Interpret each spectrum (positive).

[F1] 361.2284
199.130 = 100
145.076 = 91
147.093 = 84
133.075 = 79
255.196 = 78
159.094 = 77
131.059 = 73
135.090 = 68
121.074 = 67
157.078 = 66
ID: Fragments with one fitting formula: 145.076 C9H9N2+. Observed at 6.4 min.

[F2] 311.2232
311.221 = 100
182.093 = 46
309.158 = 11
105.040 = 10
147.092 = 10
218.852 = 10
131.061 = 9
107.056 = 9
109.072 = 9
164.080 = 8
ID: Fragments with one fitting formula: 147.092 C9H11N2+, 131.061 C8H7N2+. Observed at 7.6 min.

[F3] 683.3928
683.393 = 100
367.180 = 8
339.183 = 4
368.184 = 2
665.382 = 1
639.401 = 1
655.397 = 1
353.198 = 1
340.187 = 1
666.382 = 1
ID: Neutral losses: H2O to 665.382, CO to 655.397, CO2 to 639.401. Observed at 6.4 min.

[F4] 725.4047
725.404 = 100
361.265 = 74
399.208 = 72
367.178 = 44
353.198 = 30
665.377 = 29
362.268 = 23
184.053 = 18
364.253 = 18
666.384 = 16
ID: No confident match or formula. Observed at 7.9 min.

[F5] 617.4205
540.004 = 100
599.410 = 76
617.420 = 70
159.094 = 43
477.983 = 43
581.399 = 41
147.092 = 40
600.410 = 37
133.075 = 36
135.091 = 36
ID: Neutral losses: H2O to 599.410, 2 H2O to 581.399. Fragments with one fitting formula: 147.092 C9H11N2+, 135.091 C8H11N2+. Observed at 7.0 min.

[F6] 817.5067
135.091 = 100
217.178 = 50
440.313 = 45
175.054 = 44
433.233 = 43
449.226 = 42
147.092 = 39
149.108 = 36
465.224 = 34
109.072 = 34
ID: Fragments with one fitting formula: 147.092 C9H11N2+. Observed at 7.0 min.

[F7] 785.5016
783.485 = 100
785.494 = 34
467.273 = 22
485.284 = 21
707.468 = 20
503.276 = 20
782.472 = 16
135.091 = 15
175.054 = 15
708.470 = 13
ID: Unknown. Observed at 6.0 min.

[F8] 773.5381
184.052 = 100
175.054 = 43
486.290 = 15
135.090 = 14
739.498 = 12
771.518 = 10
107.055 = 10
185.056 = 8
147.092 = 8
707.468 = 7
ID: Fragments with one fitting formula: 147.092 C9H11N2+. Observed at 7.5 min.

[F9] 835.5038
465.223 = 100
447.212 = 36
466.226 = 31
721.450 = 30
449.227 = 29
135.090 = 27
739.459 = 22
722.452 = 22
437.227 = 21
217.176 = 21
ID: Unknown. Observed at 6.6 min.

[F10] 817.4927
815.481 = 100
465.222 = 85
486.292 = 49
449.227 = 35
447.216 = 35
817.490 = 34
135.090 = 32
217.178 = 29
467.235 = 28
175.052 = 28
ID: No confident match or formula. Observed at 6.6 min.

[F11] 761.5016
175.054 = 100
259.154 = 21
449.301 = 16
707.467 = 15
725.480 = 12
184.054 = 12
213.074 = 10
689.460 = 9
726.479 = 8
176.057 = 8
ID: Neutral losses: 2 H2O to 725.480, 3 H2O to 707.467. Observed at 6.5 min.

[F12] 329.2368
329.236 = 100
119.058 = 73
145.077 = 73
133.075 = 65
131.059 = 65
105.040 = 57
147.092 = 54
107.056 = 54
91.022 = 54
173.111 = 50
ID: Unassigned. Observed at 7.1 min.

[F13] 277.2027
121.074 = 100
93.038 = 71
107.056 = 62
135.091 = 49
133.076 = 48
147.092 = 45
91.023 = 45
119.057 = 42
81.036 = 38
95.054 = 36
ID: Fragments with one fitting formula: 147.092 C9H11N2+, 135.091 C8H11N2+, 133.076 C8H9N2+. Observed at 6.4 min.

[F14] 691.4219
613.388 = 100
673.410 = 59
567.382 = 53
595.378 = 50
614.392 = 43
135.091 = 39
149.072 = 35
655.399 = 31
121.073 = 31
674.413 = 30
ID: Neutral losses: H2O to 673.410, 2 H2O to 655.399. Observed at 6.0 min.

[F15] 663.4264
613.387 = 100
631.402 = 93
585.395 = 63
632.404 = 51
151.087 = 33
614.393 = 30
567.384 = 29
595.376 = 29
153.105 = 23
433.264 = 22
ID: Ion C41H59O7+, likely [M+H]+ of C41H58O7; structure open. Observed at 7.6 min.

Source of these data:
Sample origin: Lobophytum sp.
Mass spectrometer: maXis
Material: soft coral extract
Study: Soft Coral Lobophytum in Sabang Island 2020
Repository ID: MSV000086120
